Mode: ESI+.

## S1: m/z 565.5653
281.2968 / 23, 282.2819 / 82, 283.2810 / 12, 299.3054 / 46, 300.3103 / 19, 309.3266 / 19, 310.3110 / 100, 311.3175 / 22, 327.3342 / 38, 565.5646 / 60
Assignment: Likely N-[2-(hexadecanoylamino)ethyl]octadecanamide, CCCCCCCCCCCCCCCCCC(=O)NCCNC(=O)CCCCCCCCCCCCCCC or a close isomer (C36H72N2O2, [M+H]+). It comes off at 575 s.
Structure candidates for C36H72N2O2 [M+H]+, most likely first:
- N-[2-(hexadecanoylamino)ethyl]octadecanamide, CCCCCCCCCCCCCCCCCC(=O)NCCNC(=O)CCCCCCCCCCCCCCC 0.71
- none of these 0.29
Peaks:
- 565.5646 C36H73N2O2+ (precursor)
- 327.3342 C20H43N2O+
- 310.3110 C20H40NO+
- 309.3266 C20H41N2+
- 299.3054 C18H39N2O+
- 281.2968 C18H37N2+

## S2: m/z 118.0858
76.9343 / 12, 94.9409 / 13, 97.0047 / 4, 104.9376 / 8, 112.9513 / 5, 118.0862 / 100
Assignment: Ion formula C5H12NO2+; adduct and structure open. A better scan would help confirm this. It comes off at 403 s.

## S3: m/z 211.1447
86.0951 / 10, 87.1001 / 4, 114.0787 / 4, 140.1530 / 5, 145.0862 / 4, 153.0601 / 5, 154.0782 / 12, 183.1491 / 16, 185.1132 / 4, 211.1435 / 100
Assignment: [M+H]+ of C11H18N2O2; a weak lead is Cyclo(proline-leucine), CC(C)CC1NC(=O)C2CCCN2C1=O or something close to it. It comes off at 234 s.

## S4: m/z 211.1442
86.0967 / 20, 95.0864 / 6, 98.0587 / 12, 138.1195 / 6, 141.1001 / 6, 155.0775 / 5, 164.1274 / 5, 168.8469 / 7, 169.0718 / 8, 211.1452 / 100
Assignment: Ion formula probably C11H19N2O2+. It comes off at 403 s.
Peaks:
- 211.1452 C11H19N2O2+ (precursor)
- 98.0587 C5H8NO+
- 95.0864 C7H11+
- 86.0967 C5H12N+

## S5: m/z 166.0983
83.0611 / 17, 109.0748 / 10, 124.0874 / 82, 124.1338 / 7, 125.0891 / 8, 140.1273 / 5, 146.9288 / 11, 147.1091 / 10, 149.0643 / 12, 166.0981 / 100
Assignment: Ion C8H12N3O+, likely [M+H]+ of C8H11N3O; structure open. A better scan would help confirm this. It comes off at 535 s.
Peaks:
- 166.0981 C8H12N3O+ (precursor)
- 124.0874 C6H10N3+ (C2H2O lost)
- 109.0748 C6H9N2+ (C2H3NO lost)
- 83.0611 C4H7N2+ (C4H5NO lost)

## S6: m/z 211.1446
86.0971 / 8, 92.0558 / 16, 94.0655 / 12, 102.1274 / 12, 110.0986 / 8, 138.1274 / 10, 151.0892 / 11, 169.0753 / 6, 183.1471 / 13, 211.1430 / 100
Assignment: Ion formula probably C11H19N2O2+. It comes off at 563 s.
Structure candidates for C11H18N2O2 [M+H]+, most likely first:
- Cyclo(proline-leucine), CC(C)CC1NC(=O)C2CCCN2C1=O 0.26
- none of these 0.74
Peaks:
- 211.1430 C11H19N2O2+ (precursor)
- 183.1471 C10H19N2O+ (CO lost)
- 138.1274 C9H16N+ (C2H3NO2 lost)
- 102.1274 C6H16N+
- 94.0655 C6H8N+
- 86.0971 C5H12N+

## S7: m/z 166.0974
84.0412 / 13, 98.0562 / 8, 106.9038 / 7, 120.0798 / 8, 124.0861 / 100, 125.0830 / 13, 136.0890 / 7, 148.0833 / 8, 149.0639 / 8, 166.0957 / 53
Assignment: Ion C8H12N3O+, likely [M+H]+ of C8H11N3O; structure open. A better scan would help confirm this. It comes off at 565 s.
Peaks:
- 166.0957 C8H12N3O+ (precursor)
- 124.0861 C6H10N3+ (C2H2O lost)

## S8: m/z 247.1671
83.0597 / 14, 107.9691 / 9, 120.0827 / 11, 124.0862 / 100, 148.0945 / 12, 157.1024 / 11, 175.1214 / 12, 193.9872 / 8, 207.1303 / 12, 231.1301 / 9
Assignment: Ion formula C12H19N6+; adduct and structure open. A better scan would help confirm this. It comes off at 514 s.
Peaks:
- 124.0862 C6H10N3+
- 83.0597 C4H7N2+

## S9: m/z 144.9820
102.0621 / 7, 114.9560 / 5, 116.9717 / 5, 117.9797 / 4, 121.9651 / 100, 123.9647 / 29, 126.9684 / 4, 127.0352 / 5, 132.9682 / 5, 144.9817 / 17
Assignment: Reads as inorganic or metal-containing ion. It comes off at 463 s.

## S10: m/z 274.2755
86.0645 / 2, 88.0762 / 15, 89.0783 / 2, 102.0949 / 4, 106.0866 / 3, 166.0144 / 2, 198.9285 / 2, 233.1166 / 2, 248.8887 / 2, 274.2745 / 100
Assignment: Ion C16H36NO2+, likely [M+H]+ of C16H35NO2; structure open. It comes off at 207 s.

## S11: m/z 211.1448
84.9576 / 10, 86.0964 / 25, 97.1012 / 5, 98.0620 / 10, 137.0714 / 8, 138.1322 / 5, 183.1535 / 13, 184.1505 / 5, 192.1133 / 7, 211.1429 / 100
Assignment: Ion formula probably C11H19N2O2+. It comes off at 342 s.

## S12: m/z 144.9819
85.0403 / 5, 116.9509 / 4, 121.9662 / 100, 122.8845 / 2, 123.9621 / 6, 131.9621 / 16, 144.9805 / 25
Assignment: Reads as inorganic or metal-containing ion. It comes off at 521 s.

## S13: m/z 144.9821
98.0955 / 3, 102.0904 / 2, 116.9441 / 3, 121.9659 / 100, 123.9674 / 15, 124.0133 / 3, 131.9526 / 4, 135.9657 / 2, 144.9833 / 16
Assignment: Reads as inorganic or metal-containing ion. It comes off at 553 s.

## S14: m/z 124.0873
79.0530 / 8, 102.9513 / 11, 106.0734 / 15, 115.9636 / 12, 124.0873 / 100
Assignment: Ion formula C6H10N3+; adduct and structure open. A better scan would help confirm this. It comes off at 381 s.

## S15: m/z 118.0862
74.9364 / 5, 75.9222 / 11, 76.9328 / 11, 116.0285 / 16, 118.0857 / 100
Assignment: Ion formula probably C5H12NO2+. It comes off at 500 s.

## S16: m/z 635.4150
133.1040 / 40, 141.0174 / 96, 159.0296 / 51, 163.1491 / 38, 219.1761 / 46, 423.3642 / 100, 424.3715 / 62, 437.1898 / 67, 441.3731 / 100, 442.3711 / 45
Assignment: Ion formula probably C36H59O9+. It comes off at 241 s.

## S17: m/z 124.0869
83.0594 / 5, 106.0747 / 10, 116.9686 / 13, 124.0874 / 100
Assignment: Ion formula C6H10N3+; adduct and structure open. A better scan would help confirm this. It comes off at 425 s.

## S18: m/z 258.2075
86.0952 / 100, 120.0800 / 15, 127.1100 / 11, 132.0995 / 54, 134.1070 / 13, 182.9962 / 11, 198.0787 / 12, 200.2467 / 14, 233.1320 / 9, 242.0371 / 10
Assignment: Ion C14H28NO3+, likely [M+H]+ of C14H27NO3; structure open. Likely class: Carboxylic acids and derivatives. It comes off at 228 s.
Structure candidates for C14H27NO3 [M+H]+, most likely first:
- Leu-C8:0, CCCCCCCC(=O)NC(CC(C)C)C(=O)O 0.30
- 2-(octanoylamino)hexanoic acid, CCCCCCCC(=O)NC(CCCC)C(=O)O 0.12
- 2-(6-methylheptanoylamino)hexanoic acid, CCCCC(NC(=O)CCCCC(C)C)C(=O)O 0.03
- none of these 0.55
Peaks:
- 127.1100 C8H15O+
- 120.0800 C8H10N+
- 86.0952 C5H12N+

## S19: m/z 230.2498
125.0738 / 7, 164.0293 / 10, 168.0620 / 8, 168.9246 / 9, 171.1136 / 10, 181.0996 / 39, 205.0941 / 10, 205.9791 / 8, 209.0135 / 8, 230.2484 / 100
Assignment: Ion formula probably C14H32NO+. A better scan would help confirm this. It comes off at 210 s.

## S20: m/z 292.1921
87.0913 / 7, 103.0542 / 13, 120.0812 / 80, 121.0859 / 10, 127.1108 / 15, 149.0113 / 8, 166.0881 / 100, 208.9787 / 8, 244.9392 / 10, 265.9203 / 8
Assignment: Ion formula C17H26NO3+; adduct and structure open. A better scan would help confirm this. It comes off at 232 s.

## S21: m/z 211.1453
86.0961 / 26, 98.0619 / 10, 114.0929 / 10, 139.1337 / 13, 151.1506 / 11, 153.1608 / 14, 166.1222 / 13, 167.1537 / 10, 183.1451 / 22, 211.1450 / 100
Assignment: Ion formula probably C11H19N2O2+. It comes off at 541 s.

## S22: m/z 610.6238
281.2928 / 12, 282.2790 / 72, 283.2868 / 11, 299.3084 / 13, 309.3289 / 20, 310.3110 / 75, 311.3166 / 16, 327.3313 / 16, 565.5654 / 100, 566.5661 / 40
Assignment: Ion formula probably C38H80N3O2+. This ion alone may not settle the call. It comes off at 576 s.
Peaks:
- 565.5654 C36H73N2O2+ (C2H7N lost)
- 310.3110 C20H40NO+
- 309.3289 C20H41N2+
- 282.2790 C18H36NO+
- 281.2928 C18H37N2+

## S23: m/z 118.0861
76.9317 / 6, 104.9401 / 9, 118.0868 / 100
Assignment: Ion formula probably C5H12NO2+. It comes off at 533 s.

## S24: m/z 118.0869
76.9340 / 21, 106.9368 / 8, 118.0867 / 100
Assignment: Ion formula probably C5H12NO2+. A better scan would help confirm this. It comes off at 470 s.

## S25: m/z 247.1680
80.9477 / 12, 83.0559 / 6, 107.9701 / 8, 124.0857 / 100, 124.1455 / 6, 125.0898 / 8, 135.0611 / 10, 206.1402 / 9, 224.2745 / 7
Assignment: Ion formula C12H19N6+; adduct and structure open. A better scan would help confirm this. It comes off at 547 s.
Peaks:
- 206.1402 C10H16N5+ (C2H3N lost)
- 124.0857 C6H10N3+

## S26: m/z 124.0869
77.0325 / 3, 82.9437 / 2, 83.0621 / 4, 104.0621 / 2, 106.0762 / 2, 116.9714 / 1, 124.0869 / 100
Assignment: Ion formula C6H10N3+; adduct and structure open. A better scan would help confirm this. It comes off at 488 s.

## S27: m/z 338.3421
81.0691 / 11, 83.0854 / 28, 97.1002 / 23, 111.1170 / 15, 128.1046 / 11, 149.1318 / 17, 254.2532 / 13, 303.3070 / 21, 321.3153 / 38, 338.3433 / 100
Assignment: Likely the lipid FA 22:1 amide (C22H43NO, [M+H]+). It comes off at 471 s.
Peaks:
- 338.3433 C22H44NO+ (precursor)
- 321.3153 C22H41O+ (NH3 lost)
- 303.3070 C22H39+ (H2O + NH3 lost)
- 149.1318 C11H17+
- 111.1170 C8H15+
- 97.1002 C7H13+
- 83.0854 C6H11+
- 81.0691 C6H9+

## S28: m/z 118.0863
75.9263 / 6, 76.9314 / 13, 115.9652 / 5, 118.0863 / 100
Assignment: Ion formula probably C5H12NO2+. It comes off at 339 s.

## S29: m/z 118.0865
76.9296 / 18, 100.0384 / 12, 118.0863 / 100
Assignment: Ion formula probably C5H12NO2+. A better scan would help confirm this. It comes off at 254 s.

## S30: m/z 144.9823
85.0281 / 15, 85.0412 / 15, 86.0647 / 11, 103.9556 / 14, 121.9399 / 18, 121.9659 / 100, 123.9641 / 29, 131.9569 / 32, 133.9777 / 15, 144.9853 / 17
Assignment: Reads as inorganic or metal-containing ion. It comes off at 491 s.

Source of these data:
Study organism: Escherichia coli
MS platform: maXis 4G
Material: culture supernatant
Extract: solid-phase extraction, methanol eluate
Medium: tryptic soy broth
Study: AMG Bloom Attack
